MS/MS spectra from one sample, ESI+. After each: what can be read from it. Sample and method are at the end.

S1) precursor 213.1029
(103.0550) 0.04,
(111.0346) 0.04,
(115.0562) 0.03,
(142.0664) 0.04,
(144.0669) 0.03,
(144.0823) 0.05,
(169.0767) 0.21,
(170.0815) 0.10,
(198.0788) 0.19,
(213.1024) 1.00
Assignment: Best ion formula, uncertain: C13H13N2O+. This scan alone may not settle the call. tR 27.0 min.

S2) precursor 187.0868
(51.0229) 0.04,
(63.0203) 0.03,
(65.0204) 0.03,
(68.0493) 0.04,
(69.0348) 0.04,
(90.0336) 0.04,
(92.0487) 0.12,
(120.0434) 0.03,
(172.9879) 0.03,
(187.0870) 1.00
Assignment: [M+H]+ of C11H10N2O; best candidate, uncertain: Deoxyvasicinone, O=c1c2ccccc2nc2n1CCC2. tR 27.1 min.

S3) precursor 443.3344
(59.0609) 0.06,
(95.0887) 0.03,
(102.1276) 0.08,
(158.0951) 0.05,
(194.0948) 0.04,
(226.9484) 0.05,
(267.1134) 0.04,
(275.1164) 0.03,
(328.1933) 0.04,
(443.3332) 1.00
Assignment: By mass alone: 102.1276 C6H16N+, 59.0609 C2H7N2+. No confident formula. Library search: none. tR 27.1 min.

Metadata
Organism or sample type: Pseudomonas aeruginosa
Mass spectrometer: timsTOF Pro
Study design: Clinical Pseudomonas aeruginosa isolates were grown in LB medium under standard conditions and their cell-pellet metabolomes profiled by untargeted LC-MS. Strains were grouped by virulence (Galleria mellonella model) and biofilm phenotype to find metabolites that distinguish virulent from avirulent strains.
Time: grown to OD600 about 2
Medium: LB medium
Method: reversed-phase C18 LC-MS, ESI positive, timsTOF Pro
Extract: methanol
Material: bacterial cell pellet
Strain: isolate ESP088
Project: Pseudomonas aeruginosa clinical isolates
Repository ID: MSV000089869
